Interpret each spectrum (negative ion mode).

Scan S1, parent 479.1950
strong (>30%): 96.960 [HO4S-] 479.195 [precursor]
medium (5-30%): 59.014 [C2H3O2-] 79.957 95.952 177.040 [C6H9O6-] 256.997 [C6H9O9S-]
weak (<5%): 71.014 [C3H3O2-] 138.971 [C2H3O5S-] 150.970 [C3H3O5S-] 198.992 241.003 [C6H9O8S-] 327.075 [C11H19O9S-]
What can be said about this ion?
C21H35O10S-; most likely C21H36O10S as [M-H]-. No structure assigned. Collision energy 27.5.

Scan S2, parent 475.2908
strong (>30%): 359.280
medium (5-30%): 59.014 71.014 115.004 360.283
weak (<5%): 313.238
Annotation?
By mass alone: 115.004 C4H3O4-, 71.014 C3H3O2-, 59.014 C2H3O2-. Collision energy 27.5.

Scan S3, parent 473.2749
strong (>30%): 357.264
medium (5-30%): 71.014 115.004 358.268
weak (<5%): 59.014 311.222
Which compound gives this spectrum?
By mass alone: 115.004 C4H3O4-, 71.014 C3H3O2-. Collision energy 27.5.

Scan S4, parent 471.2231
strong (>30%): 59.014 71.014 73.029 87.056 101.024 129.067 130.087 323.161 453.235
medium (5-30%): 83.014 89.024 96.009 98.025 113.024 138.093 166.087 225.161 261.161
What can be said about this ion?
Ion formula C23H35O10-; adduct and structure open. Much of the strong signal is not assigned to this ion. Collision energy 27.5.

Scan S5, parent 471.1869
strong (>30%): 161.097 [C11H13O-] 179.108 [C11H15O2-] 356.208
medium (5-30%): 59.014 [C2H3O2-] 71.014 [C3H3O2-] 78.959 80.965 83.050 [C5H7O-] 95.050 [C6H7O-] 96.960 115.004 [C4H3O4-] 125.024 [C6H5O3-] 133.014 [C4H5O5-] 145.050 [C6H9O4-] 187.025 [C7H7O6-] 205.123 [C13H17O2-] 223.135 [C13H19O3-] 249.151 [C15H21O3-]
Annotation?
Best ion formula, uncertain: C22H31O11-. Collision energy 27.5.

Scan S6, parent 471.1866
strong (>30%): 59.014 [C2H3O2-] 71.014 [C3H3O2-] 73.029 [C3H5O2-] 101.024 [C4H5O3-] 205.123 [C13H17O2-] 427.196
medium (5-30%): 61.988 83.014 [C4H3O2-] 89.024 [C3H5O3-] 113.024 [C5H5O3-] 115.003 [C4H3O4-] 133.014 [C4H5O5-] 161.045 [C6H9O5-] 161.133 [C12H17-] 385.186 428.200
weak (<5%): 135.045 [C8H7O2-] 283.135
Which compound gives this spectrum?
C22H31O11-; most likely C22H32O11 as [M-H]-. No structure assigned. Collision energy 27.5.

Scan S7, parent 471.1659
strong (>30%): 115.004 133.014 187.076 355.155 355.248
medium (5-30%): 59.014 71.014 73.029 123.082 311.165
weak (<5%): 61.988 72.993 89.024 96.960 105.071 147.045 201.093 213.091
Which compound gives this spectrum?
By mass alone: 123.082 C8H11O-, 115.004 C4H3O4-, 73.029 C3H5O2-, 71.014 C3H3O2-, 59.014 C2H3O2-. Collision energy 27.5.

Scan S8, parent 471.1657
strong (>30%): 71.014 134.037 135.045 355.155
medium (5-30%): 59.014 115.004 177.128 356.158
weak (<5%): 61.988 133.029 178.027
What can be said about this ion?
Formula candidates: C17H31N2O11S- 0.09. By mass alone: 115.004 C4H3O4-, 71.014 C3H3O2-, 59.014 C2H3O2-. Collision energy 27.5.

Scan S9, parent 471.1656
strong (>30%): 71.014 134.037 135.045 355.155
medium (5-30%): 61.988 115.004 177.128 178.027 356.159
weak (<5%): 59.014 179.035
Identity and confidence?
By mass alone: 115.004 C4H3O4-, 71.014 C3H3O2-. Collision energy 27.5.

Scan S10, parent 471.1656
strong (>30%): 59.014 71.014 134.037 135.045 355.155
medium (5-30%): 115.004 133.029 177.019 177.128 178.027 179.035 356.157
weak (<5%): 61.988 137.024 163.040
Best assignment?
By mass alone: 115.004 C4H3O4-, 71.014 C3H3O2-, 59.014 C2H3O2-. Collision energy 27.5.

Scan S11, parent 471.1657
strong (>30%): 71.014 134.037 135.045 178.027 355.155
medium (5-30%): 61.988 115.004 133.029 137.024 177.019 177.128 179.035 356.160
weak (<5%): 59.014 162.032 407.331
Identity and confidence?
By mass alone: 137.024 C7H5O3-, 115.004 C4H3O4-, 71.014 C3H3O2-. Collision energy 27.5.

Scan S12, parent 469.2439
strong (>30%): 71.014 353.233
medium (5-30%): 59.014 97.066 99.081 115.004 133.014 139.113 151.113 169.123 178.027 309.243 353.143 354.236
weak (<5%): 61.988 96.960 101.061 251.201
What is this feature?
C24H37O9-; most likely C24H38O9 as [M-H]-. No structure assigned. Collision energy 27.5.

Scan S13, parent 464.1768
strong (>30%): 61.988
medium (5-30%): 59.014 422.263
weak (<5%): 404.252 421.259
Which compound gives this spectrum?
Formula candidates: C19H30NO12- 0.46. By mass alone: 59.014 C2H3O2-. Collision energy 27.5.

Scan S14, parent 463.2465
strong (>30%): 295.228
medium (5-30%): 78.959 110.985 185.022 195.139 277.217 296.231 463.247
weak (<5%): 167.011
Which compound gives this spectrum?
C22H40O8P-; most likely C22H41O8P as [M-H]-. No structure assigned. Collision energy 27.5.

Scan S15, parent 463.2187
strong (>30%): 209.118 [C12H17O3-]
medium (5-30%): 59.014 [C2H3O2-] 71.014 [C3H3O2-] 210.121 227.129 [C12H19O4-] 253.093 [C9H17O8-]
weak (<5%): 61.988 83.050 [C5H7O-] 163.113
Which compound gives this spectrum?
C21H35O11-; most likely C21H36O11 as [M-H]-. No structure assigned. Collision energy 27.5.

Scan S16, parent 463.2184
strong (>30%): 209.118 [C12H17O3-]
medium (5-30%): 59.014 [C2H3O2-] 210.122 227.129 [C12H19O4-] 253.093 [C9H17O8-]
weak (<5%): 71.014 [C3H3O2-] 83.050 [C5H7O-] 89.024 101.024 163.113
Which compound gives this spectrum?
C21H35O11-; most likely C21H36O11 as [M-H]-. No structure assigned. Collision energy 27.5.

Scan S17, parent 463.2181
strong (>30%): 209.118 [C12H17O3-]
medium (5-30%): 59.014 [C2H3O2-] 71.014 [C3H3O2-] 210.122 227.129 [C12H19O4-] 253.093 347.243
weak (<5%): 83.050 [C5H7O-] 101.024 [C4H5O3-] 163.113
Which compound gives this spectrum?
C21H35O11-; most likely C21H36O11 as [M-H]-. No structure assigned. Collision energy 27.5.

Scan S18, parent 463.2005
strong (>30%): 96.960 [HO4S-] 463.200 [precursor]
medium (5-30%): 75.009 [C2H3O3-] 177.040 [C6H9O6-] 256.997
weak (<5%): 71.014 [C3H3O2-] 79.957 85.029 95.952 213.007
Which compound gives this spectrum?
C21H35O9S-; most likely C21H36O9S as [M-H]-. No structure assigned. Collision energy 27.5.

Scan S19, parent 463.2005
strong (>30%): 96.960 [HO4S-] 463.200 [precursor]
medium (5-30%): 75.009 [C2H3O3-] 177.040 [C6H9O6-] 256.997
weak (<5%): 71.014 79.957 85.029 95.952
Best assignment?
C21H35O9S-; most likely C21H36O9S as [M-H]-. No structure assigned. Collision energy 27.5.

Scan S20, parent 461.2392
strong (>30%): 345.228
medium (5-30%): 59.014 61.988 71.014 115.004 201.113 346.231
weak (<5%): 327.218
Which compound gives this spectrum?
C22H37O10-; most likely C22H38O10 as [M-H]-. No structure assigned. Collision energy 27.5.

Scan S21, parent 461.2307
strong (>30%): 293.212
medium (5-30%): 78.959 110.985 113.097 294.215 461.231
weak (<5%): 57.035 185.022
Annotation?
C22H38O8P-; most likely C22H39O8P as [M-H]-. No structure assigned. Collision energy 27.5.

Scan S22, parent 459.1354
strong (>30%): 73.029 [C3H5O2-] 117.019 [C4H5O4-]
medium (5-30%): 99.009 [C4H3O3-]
What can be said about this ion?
Best ion formula, uncertain: C16H27O15-. Collision energy 27.5.

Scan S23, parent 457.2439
strong (>30%): 59.014 [C2H3O2-] 225.113 [C12H17O4-]
medium (5-30%): 71.014 [C3H3O2-] 73.029 [C3H5O2-] 89.024 [C3H5O3-] 101.024 [C4H5O3-] 113.024 [C5H5O3-] 115.004 [C4H3O4-] 181.123 [C11H17O2-]
weak (<5%): 61.988 85.030 [C4H5O2-] 161.046 [C6H9O5-] 341.123
Which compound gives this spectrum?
C23H37O9-; most likely C23H38O9 as [M-H]-. No structure assigned. Collision energy 27.5.

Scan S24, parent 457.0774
strong (>30%): 109.029 [C6H5O2-] 341.066
medium (5-30%): 59.014 [C2H3O2-] 71.014 [C3H3O2-] 96.960 115.004 [C4H3O4-] 133.014 [C4H5O5-] 135.045 [C8H7O2-] 145.030 [C9H5O2-] 161.024 [C9H5O3-] 161.061 [C10H9O2-] 179.035 [C9H7O4-] 187.040 [C11H7O3-] 253.050 255.065 281.045 297.077 342.069
What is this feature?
C22H17O11-; most likely C22H18O11 as [M-H]-. No structure assigned. Collision energy 27.5.

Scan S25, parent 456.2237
strong (>30%): 83.050 [C5H7O-] 145.051 [C6H9O4-] 340.212
medium (5-30%): 59.014 [C2H3O2-] 71.014 [C3H3O2-] 81.035 [C5H5O-] 86.025 [C3H4NO2-] 96.960 101.061 [C5H9O2-] 115.004 [C4H3O4-] 127.040 [C6H7O3-] 127.113 [C8H15O-] 142.087 [C7H12NO2-] 169.123 [C10H17O2-] 188.093 [C8H14NO4-] 242.139 322.202 341.216
Identity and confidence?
Best ion formula, uncertain: C22H34NO9-. Collision energy 27.5.

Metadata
Organism listed for the study: Solanum nigrum
Instrument: Q Exactive
Study: Reference metabolome of Solanum nigrum, several tissues, redundant spectra removed
